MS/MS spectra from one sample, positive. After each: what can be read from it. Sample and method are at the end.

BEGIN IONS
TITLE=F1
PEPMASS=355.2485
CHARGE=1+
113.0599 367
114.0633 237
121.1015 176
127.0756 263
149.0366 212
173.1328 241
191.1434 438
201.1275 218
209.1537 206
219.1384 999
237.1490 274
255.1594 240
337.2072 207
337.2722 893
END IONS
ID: C20H35O5+; most likely C20H34O5 as [M+H]+. No structure assigned. Retention 575 s.
Assigned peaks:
- 113.0599 = C6H9O2+
- 121.1015 = C9H13+
- 127.0756 = C7H11O2+
- 173.1328 = C13H17+ (loss of C7H18O5)
- 191.1434 = C13H19O+ (loss of C7H16O4)
- 209.1537 = C13H21O2+ (loss of C7H14O3)
- 237.1490 = C14H21O3+ (loss of C6H14O2)
- 255.1594 = C14H23O4+ (loss of C6H12O)

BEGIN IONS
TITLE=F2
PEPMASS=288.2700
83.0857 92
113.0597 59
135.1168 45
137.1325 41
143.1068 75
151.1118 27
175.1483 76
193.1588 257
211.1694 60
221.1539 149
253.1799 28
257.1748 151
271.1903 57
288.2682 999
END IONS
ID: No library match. No confident formula. Small ions: 137.1325 C10H17+, 135.1168 C10H15+, 83.0857 C6H11+. Retention 576 s.

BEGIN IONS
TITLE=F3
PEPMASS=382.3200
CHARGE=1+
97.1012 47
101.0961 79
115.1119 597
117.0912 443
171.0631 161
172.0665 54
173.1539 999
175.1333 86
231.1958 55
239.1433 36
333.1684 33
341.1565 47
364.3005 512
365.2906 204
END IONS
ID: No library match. No confident formula. Small ions: 173.1539 C10H21O2+, 117.0912 C6H13O2+, 115.1119 C7H15O+. Retention 582 s.

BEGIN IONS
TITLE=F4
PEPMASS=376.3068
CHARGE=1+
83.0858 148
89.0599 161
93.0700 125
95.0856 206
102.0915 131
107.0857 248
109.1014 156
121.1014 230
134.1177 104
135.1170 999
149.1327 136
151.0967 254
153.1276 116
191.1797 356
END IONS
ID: C20H42NO5+; most likely C20H38O5 as [M+NH4]+. No structure assigned. Retention 583 s.
Assigned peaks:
- 83.0858 = C6H11+
- 93.0700 = C7H9+
- 95.0856 = C7H11+
- 107.0857 = C8H11+
- 109.1014 = C8H13+
- 121.1014 = C9H13+
- 135.1170 = C10H15+
- 149.1327 = C11H17+
- 151.0967 = C6H15O4+
- 153.1276 = C10H17O+
- 191.1797 = C14H23+ (loss of C6H19NO5)

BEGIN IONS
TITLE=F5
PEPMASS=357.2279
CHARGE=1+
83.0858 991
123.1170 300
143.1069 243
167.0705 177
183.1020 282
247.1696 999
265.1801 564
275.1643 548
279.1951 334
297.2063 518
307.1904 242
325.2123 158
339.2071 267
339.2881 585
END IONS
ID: Tentative composition C19H33O6+. Retention 588 s.
Assigned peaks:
- 83.0858 = C6H11+
- 123.1170 = C9H15+
- 143.1069 = C8H15O2+
- 167.0705 = C9H11O3+ (loss of C10H22O3)
- 183.1020 = C10H15O3+ (loss of C9H18O3)
- 247.1696 = C16H23O2+ (loss of C3H10O4)
- 265.1801 = C16H25O3+ (loss of C3H8O3)
- 275.1643 = C17H23O3+ (loss of C2H10O3)
- 279.1951 = C17H27O3+ (loss of C2H6O3)
- 297.2063 = C17H29O4+ (loss of C2H4O2)
- 307.1904 = C18H27O4+ (loss of CH6O2)

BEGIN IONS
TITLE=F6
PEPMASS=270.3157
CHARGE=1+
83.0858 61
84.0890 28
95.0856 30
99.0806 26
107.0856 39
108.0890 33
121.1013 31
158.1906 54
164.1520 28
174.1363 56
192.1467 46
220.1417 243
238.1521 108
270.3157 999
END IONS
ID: Ion formula C18H40N+; adduct and structure open. This scan alone may not settle the call. Retention 590 s.

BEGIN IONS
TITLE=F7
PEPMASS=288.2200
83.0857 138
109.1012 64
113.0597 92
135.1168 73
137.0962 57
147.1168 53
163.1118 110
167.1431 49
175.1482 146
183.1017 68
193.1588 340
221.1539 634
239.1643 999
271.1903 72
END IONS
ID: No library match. No confident formula. Small ions: 109.1012 C8H13+, 83.0857 C6H11+. Retention 594 s.

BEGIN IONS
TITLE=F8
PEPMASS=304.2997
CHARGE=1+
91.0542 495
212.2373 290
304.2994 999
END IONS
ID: [M]+ of C21H38N: Benzododecinium, CCCCCCCCCCCC[N+](C)(C)Cc1ccccc1, or an isomer much like it. Likely class: Benzene and substituted derivatives. Retention 597 s.
Candidates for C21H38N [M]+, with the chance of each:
- 0.97 Benzododecinium, CCCCCCCCCCCC[N+](C)(C)Cc1ccccc1
- 0.03 none of these
Assigned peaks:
- 91.0542 = C7H7+
- 212.2373 = C14H30N+ (loss of C7H8)
- 304.2994 = C21H38N+ precursor

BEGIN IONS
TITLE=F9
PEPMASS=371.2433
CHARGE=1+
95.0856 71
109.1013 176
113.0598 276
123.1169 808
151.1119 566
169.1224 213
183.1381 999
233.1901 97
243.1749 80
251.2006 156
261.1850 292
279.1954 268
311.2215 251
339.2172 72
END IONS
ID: C20H35O6+; most likely C20H34O6 as [M+H]+. No structure assigned. Retention 597 s.
Assigned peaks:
- 95.0856 = C7H11+
- 109.1013 = C8H13+
- 113.0598 = C6H9O2+
- 123.1169 = C9H15+
- 151.1119 = C10H15O+
- 169.1224 = C10H17O2+
- 183.1381 = C11H19O2+ (loss of C9H16O4)
- 233.1901 = C16H25O+ (loss of C4H10O5)
- 243.1749 = C17H23O+ (loss of C3H12O5)
- 251.2006 = C16H27O2+ (loss of C4H8O4)
- 261.1850 = C17H25O2+ (loss of C3H10O4)
- 279.1954 = C17H27O3+ (loss of C3H8O3)
- 311.2215 = C18H31O4+ (loss of C2H4O2)
- 339.2172 = C19H31O5+ (loss of CH4O)

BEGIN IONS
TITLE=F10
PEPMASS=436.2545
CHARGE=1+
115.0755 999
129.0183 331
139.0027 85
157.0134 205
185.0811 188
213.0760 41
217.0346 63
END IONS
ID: [M+NH4]+ of C20H34O9; a weak lead is CCCCOC(=O)COC(=O)CC(O)(CC(=O)OCCCC)C(=O)OCCCC or something close to it. Likely class: Carboxylic acids and derivatives. Retention 598 s.
Assigned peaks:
- 115.0755 = C6H11O2+
- 129.0183 = C5H5O4+
- 157.0134 = C6H5O5+
- 185.0811 = C9H13O4+
- 213.0760 = C10H13O5+
- 217.0346 = C8H9O7+

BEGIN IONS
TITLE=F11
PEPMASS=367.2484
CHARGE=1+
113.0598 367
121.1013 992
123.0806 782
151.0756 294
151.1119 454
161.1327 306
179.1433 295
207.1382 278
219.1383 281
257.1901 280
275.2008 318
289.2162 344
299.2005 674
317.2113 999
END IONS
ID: C21H35O5+; most likely C21H34O5 as [M+H]+. No structure assigned. Retention 599 s.
Assigned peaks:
- 113.0598 = C6H9O2+
- 121.1013 = C9H13+
- 123.0806 = C8H11O+
- 151.0756 = C9H11O2+
- 151.1119 = C10H15O+
- 161.1327 = C12H17+
- 179.1433 = C12H19O+ (loss of C9H16O4)
- 207.1382 = C13H19O2+ (loss of C8H16O3)
- 219.1383 = C14H19O2+ (loss of C7H16O3)
- 257.1901 = C18H25O+ (loss of C3H10O4)
- 275.2008 = C18H27O2+ (loss of C3H8O3)
- 289.2162 = C19H29O2+ (loss of C2H6O3)
- 299.2005 = C20H27O2+ (loss of CH8O3)
- 317.2113 = C20H29O3+ (loss of CH6O2)

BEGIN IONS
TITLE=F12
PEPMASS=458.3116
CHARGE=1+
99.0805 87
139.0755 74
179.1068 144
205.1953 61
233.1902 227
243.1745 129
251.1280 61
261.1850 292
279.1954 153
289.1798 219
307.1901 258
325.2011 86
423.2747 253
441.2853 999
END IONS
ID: Tentative composition C24H44NO7+. Retention 601 s.
Assigned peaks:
- 99.0805 = C6H11O+
- 139.0755 = C8H11O2+
- 179.1068 = C11H15O2+
- 205.1953 = C15H25+
- 233.1902 = C16H25O+
- 243.1745 = C17H23O+
- 251.1280 = C14H19O4+
- 279.1954 = C17H27O3+ (loss of C7H17NO4)
- 325.2011 = C18H29O5+ (loss of C6H15NO2)
- 423.2747 = C24H39O6+ (loss of H2O + NH3)
- 441.2853 = C24H41O7+ (loss of NH3)

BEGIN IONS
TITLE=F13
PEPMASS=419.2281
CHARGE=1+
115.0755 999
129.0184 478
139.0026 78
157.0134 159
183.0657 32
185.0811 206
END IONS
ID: [M+H]+ of C20H34O9; a weak lead is CCCCOC(=O)COC(=O)CC(O)(CC(=O)OCCCC)C(=O)OCCCC or something close to it. Likely class: Carboxylic acids and derivatives. Retention 601 s.
Assigned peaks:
- 115.0755 = C6H11O2+
- 129.0184 = C5H5O4+
- 157.0134 = C6H5O5+
- 185.0811 = C9H13O4+

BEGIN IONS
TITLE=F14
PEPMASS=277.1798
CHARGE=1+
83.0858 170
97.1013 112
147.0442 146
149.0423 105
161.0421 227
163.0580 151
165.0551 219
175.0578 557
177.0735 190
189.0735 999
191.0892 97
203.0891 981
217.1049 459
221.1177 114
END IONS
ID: Ion formula C17H25O3+; adduct and structure open. This scan alone may not settle the call. Retention 602 s.

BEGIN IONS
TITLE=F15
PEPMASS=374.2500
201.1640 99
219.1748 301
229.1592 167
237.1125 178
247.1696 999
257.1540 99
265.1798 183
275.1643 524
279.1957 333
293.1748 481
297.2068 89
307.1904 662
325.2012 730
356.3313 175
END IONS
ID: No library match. No confident formula. Retention 603 s.

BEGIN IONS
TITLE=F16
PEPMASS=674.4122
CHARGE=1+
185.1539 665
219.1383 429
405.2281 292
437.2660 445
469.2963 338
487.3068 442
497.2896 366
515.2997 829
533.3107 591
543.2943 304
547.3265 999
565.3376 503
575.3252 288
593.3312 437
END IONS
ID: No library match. No confident formula. Retention 604 s.

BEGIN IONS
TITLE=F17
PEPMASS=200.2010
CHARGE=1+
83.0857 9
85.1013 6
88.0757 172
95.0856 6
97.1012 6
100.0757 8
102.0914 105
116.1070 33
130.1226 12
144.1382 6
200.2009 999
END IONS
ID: [M+H]+ of C12H25NO; probably Dodecanamide, CCCCCCCCCCCC(N)=O or a near isomer. Likely class: Fatty Acyls. Retention 604 s.
Candidates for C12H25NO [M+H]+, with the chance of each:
- 0.82 Dodecanamide, CCCCCCCCCCCC(N)=O
- 0.18 none of these
Assigned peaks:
- 83.0857 = C6H11+ (loss of C6H15NO)
- 88.0757 = C4H10NO+ (loss of C8H16)
- 100.0757 = C5H10NO+ (loss of C7H16)
- 102.0914 = C5H12NO+ (loss of C7H14)
- 116.1070 = C6H14NO+ (loss of C6H12)
- 130.1226 = C7H16NO+ (loss of C5H10)
- 200.2009 = C12H26NO+ precursor

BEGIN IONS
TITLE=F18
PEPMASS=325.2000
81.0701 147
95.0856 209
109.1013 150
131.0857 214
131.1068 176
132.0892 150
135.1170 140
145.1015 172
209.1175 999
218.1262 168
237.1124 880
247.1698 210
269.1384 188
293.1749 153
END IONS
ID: Tentative composition C18H29O5+. This scan alone may not settle the call. Retention 607 s.
Assigned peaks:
- 81.0701 = C6H9+
- 95.0856 = C7H11+
- 109.1013 = C8H13+
- 131.0857 = C10H11+ (loss of C8H18O5)
- 131.1068 = C7H15O2+ (loss of C11H14O3)
- 135.1170 = C10H15+ (loss of C8H14O5)
- 145.1015 = C11H13+ (loss of C7H16O5)
- 209.1175 = C12H17O3+ (loss of C6H12O2)
- 237.1124 = C13H17O4+ (loss of C5H12O)
- 247.1698 = C16H23O2+ (loss of C2H6O3)
- 269.1384 = C14H21O5+ (loss of C4H8)
- 293.1749 = C17H25O4+ (loss of CH4O)

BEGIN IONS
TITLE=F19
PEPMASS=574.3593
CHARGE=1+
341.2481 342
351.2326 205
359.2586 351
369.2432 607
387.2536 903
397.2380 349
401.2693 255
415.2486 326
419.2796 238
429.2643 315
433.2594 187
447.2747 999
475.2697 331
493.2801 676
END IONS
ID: Tentative composition C29H52NO10+. Much of the strong signal is not assigned to this ion. Retention 607 s.

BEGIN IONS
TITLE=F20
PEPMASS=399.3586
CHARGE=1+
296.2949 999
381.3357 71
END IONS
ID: [M+H]+ of C23H46N2O3; probably pendecamaine, CCCCCCCCCCCCCCCC(=O)NCCC[N+](C)(C)CC(=O)[O-] or a near isomer. Likely class: Carboxylic acids and derivatives. Retention 609 s.
Candidates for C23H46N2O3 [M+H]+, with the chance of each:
- 0.81 pendecamaine, CCCCCCCCCCCCCCCC(=O)NCCC[N+](C)(C)CC(=O)[O-]
- 0.19 none of these
Assigned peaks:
- 296.2949 = C19H38NO+ (loss of C4H9NO2)

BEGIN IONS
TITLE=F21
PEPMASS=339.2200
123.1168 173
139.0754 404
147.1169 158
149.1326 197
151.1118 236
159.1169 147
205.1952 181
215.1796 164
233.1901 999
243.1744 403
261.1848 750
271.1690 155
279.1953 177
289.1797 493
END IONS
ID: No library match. No confident formula. Small ions: 159.1169 C12H15+, 149.1326 C11H17+, 147.1169 C11H15+, 123.1168 C9H15+. Retention 610 s.

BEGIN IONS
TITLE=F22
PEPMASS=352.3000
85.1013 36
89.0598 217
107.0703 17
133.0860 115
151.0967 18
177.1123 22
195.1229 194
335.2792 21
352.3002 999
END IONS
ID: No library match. No confident formula. Small ions: 107.0703 C4H11O3+, 89.0598 C4H9O2+, 85.1013 C6H13+. Commonly read as 89.0598 (polyethylene glycol unit), though other structures fit. Retention 619 s.

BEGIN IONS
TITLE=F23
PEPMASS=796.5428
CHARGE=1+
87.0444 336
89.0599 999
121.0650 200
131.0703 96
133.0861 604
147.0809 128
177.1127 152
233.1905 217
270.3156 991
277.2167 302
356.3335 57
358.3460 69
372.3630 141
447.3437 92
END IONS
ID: Tentative composition C40H78NO14+. Retention 619 s.
Assigned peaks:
- 87.0444 = C4H7O2+
- 89.0599 = C4H9O2+
- 121.0650 = C8H9O+
- 131.0703 = C6H11O3+
- 133.0861 = C6H13O3+
- 147.0809 = C10H11O+
- 177.1127 = C8H17O4+
- 233.1905 = C16H25O+
- 270.3156 = C18H40N+
- 277.2167 = C18H29O2+
- 356.3335 = C25H42N+
- 358.3460 = C25H44N+
- 372.3630 = C26H46N+

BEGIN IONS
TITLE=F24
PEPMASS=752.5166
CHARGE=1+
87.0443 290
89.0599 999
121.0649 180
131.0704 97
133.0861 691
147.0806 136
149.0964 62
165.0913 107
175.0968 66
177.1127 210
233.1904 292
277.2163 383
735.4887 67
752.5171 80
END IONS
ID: Tentatively CC(C)(C)CC(C)(C)c1ccc(OCCOCCOCCOCCOCCOCCOCCOCCOCCOCCOCCOCCO)cc1 (C38H70O13, [M+NH4]+). Likely class: Benzene and substituted derivatives. Retention 619 s.
Candidates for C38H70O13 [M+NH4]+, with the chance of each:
- 0.59 CC(C)(C)CC(C)(C)c1ccc(OCCOCCOCCOCCOCCOCCOCCOCCOCCOCCOCCOCCO)cc1
- 0.08 CCCCCCCCc1ccc(OCCOCCOCCOCCOCCOCCOCCOCCOCCOCCOCCOCCO)cc1
- 0.33 none of these
Assigned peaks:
- 87.0443 = C4H7O2+
- 89.0599 = C4H9O2+
- 121.0649 = C8H9O+
- 131.0704 = C6H11O3+
- 133.0861 = C6H13O3+
- 147.0806 = C10H11O+
- 149.0964 = C10H13O+
- 165.0913 = C10H13O2+
- 175.0968 = C8H15O4+
- 177.1127 = C8H17O4+
- 233.1904 = C16H25O+
- 277.2163 = C18H29O2+
- 735.4887 = C38H71O13+ (loss of NH3)
- 752.5171 = C38H74NO13+ precursor

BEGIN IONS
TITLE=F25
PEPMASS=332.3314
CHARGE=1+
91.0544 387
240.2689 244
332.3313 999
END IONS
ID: [M]+ of C23H42N; a weak lead is Benzyl-dimethyl-tetradecylammonium, CCCCCCCCCCCCCC[N+](C)(C)Cc1ccccc1 or something close to it. Likely class: Benzene and substituted derivatives. Retention 620 s.
Candidates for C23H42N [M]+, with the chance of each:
- 0.32 Benzyl-dimethyl-tetradecylammonium, CCCCCCCCCCCCCC[N+](C)(C)Cc1ccccc1
- 0.68 none of these
Assigned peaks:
- 91.0544 = C7H7+
- 240.2689 = C16H34N+ (loss of C7H8)
- 332.3313 = C23H42N+ precursor

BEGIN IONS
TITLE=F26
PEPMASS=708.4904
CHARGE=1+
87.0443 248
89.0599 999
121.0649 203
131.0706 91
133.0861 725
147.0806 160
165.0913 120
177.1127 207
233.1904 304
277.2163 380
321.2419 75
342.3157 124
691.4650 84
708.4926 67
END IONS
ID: Tentatively Octoxynol-11, CC(C)(C)CC(C)(C)c1ccc(OCCOCCOCCOCCOCCOCCOCCOCCOCCOCCOCCO)cc1 (C36H66O12, [M+NH4]+). Retention 621 s.
Candidates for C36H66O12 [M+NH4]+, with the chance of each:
- 0.58 Octoxynol-11, CC(C)(C)CC(C)(C)c1ccc(OCCOCCOCCOCCOCCOCCOCCOCCOCCOCCOCCO)cc1
- 0.08 CCCCCCCCc1ccc(OCCOCCOCCOCCOCCOCCOCCOCCOCCOCCOCCO)cc1
- 0.34 none of these
Assigned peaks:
- 87.0443 = C4H7O2+
- 89.0599 = C4H9O2+
- 121.0649 = C8H9O+
- 131.0706 = C6H11O3+
- 133.0861 = C6H13O3+
- 147.0806 = C10H11O+
- 165.0913 = C10H13O2+
- 177.1127 = C8H17O4+
- 233.1904 = C16H25O+
- 277.2163 = C18H29O2+
- 321.2419 = C20H33O3+
- 342.3157 = C24H40N+
- 691.4650 = C36H67O12+ (loss of NH3)
- 708.4926 = C36H70NO12+ precursor

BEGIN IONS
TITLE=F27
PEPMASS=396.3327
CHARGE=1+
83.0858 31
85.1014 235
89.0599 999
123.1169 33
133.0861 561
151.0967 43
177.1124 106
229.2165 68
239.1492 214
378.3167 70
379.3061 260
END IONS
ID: [M+NH4]+ of C20H42O6; a weak lead is 2-[2-[2-[2-(2-decoxyethoxy)ethoxy]ethoxy]ethoxy]ethanol, CCCCCCCCCCOCCOCCOCCOCCOCCO or something close to it. Likely class: Organooxygen compounds. Retention 621 s.
Candidates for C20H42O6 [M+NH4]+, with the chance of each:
- 0.51 2-[2-[2-[2-(2-decoxyethoxy)ethoxy]ethoxy]ethoxy]ethanol, CCCCCCCCCCOCCOCCOCCOCCOCCO
- 0.06 CCCCC(C)CCCCOCCOCCOCCOCCOCCO
- 0.05 CCCCCCC(C)CCOCCOCCOCCOCCOCCO
- 0.04 CC(C)CCCCCCCOCCOCCOCCOCCOCCO
- 0.04 CCCCCC(C)CCCOCCOCCOCCOCCOCCO
- 0.30 none of these
Assigned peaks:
- 85.1014 = C6H13+
- 89.0599 = C4H9O2+
- 133.0861 = C6H13O3+
- 151.0967 = C6H15O4+
- 177.1124 = C8H17O4+
- 239.1492 = C10H23O6+ (loss of C10H23N)
- 379.3061 = C20H43O6+ (loss of NH3)

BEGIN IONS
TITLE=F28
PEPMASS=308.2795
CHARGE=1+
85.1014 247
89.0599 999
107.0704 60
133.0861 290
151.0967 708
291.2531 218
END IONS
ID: [M+NH4]+ of C16H34O4; a weak lead is 2-[2-(2-decoxyethoxy)ethoxy]ethanol, CCCCCCCCCCOCCOCCOCCO or something close to it. Likely class: Organooxygen compounds. Retention 621 s.
Candidates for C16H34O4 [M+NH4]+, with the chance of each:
- 0.56 2-[2-(2-decoxyethoxy)ethoxy]ethanol, CCCCCCCCCCOCCOCCOCCO
- 0.11 2-[2-[2-(8-methylnonoxy)ethoxy]ethoxy]ethanol, CC(C)CCCCCCCOCCOCCOCCO
- 0.33 none of these
Assigned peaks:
- 85.1014 = C6H13+
- 107.0704 = C4H11O3+
- 151.0967 = C6H15O4+ (loss of C10H23N)
- 291.2531 = C16H35O4+ (loss of NH3)

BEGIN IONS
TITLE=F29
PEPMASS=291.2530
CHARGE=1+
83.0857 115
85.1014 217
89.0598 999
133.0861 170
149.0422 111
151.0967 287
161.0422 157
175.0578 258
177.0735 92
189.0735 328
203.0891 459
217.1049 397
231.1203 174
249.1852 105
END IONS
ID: [M+H]+ of C16H34O4; a weak lead is 2-[2-(2-decoxyethoxy)ethoxy]ethanol, CCCCCCCCCCOCCOCCOCCO or something close to it. Retention 622 s.

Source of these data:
Source given for the study: environmental samples
Acquired on: Q Exactive
Setting: coral reef, Moorea
Extract: solid-phase extraction (PPL)
Material: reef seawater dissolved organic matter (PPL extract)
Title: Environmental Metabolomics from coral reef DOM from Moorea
